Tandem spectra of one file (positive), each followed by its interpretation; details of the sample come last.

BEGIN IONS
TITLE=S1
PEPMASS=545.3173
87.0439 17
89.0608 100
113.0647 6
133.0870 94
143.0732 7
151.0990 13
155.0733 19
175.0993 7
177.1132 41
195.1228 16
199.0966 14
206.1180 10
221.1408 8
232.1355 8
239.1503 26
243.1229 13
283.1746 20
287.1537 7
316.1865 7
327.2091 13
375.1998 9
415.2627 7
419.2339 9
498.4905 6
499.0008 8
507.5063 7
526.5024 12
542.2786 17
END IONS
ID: Best ion formula, uncertain: C24H49O13+. This scan alone may not settle the call. (p = 0.78). tR 290 s.
Annotated peaks: 87.0439 C4H7O2+ | 89.0608 C4H9O2+ | 133.0870 C6H13O3+ | 177.1132 C8H17O4+ | 221.1408 C10H21O5+ | 239.1503 C10H23O6+

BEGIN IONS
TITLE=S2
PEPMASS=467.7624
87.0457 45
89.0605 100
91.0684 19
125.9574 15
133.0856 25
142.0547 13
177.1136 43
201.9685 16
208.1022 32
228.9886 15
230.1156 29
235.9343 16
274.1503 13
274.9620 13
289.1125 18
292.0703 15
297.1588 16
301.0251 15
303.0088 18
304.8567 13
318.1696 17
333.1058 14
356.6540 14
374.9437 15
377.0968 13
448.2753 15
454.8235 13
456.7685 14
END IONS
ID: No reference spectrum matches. No confident formula. tR 292 s.

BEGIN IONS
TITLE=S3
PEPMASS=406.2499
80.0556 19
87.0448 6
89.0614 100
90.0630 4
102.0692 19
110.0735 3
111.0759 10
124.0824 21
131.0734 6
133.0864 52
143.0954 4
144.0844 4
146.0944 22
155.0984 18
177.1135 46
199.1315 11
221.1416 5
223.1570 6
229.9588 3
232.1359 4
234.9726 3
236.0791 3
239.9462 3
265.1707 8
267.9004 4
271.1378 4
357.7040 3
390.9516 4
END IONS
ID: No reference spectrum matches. No confident formula. tR 288 s.

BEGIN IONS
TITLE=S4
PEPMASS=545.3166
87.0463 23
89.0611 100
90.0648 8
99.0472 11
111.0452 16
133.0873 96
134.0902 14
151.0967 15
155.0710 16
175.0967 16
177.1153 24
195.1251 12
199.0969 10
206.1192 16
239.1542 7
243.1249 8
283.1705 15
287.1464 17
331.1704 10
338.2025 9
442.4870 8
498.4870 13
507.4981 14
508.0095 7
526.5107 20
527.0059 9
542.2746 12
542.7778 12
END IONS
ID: Best ion formula, uncertain: C24H49O13+. This scan alone may not settle the call. (p = 0.81). tR 289 s.
Annotated peaks: 89.0611 C4H9O2+ | 111.0452 C6H7O2+ | 133.0873 C6H13O3+ | 155.0710 C8H11O3+ | 195.1251 C8H19O5+ | 199.0969 C10H15O4+ | 243.1249 C12H19O5+ | 283.1705 C19H23O2+ | 287.1464 C21H19O+

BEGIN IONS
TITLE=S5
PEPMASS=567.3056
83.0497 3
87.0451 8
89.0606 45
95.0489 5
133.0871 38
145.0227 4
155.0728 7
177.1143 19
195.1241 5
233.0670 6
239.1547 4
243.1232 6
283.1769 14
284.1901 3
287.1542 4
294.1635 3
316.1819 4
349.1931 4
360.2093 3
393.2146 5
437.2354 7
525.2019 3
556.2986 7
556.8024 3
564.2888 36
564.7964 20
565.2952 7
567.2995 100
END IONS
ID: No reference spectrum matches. No confident formula. tR 291 s.

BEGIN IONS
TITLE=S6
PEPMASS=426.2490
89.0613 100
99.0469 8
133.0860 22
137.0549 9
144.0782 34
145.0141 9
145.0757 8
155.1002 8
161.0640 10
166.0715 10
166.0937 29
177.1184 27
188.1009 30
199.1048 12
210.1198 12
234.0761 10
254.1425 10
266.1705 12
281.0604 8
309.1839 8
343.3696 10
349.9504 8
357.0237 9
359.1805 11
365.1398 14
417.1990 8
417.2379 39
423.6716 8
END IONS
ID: Best ion formula, uncertain: C22H36NO7+. tR 289 s.

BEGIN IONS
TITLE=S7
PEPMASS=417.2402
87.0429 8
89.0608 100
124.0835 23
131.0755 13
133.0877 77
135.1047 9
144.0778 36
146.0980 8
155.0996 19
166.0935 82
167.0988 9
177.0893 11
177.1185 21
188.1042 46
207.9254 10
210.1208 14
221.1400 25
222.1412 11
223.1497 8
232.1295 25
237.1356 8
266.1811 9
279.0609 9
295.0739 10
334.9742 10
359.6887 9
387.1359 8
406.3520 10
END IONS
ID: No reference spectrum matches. No confident formula. tR 288 s.

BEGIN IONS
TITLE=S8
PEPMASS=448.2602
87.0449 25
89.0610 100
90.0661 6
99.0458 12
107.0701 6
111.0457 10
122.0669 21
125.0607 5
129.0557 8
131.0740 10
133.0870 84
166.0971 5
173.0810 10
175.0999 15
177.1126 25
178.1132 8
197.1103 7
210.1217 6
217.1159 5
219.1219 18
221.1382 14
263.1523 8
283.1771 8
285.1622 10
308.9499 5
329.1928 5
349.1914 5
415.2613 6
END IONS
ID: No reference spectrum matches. No confident formula. tR 290 s.

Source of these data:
Organism: Mus musculus
Acquired on: maXis 4G
Study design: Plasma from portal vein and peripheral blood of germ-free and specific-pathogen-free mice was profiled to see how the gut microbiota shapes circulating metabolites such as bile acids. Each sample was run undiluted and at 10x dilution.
Run details: extract: methanol; dose: 10x dilution; setting: specific-pathogen-free; material: peripheral blood plasma
Project: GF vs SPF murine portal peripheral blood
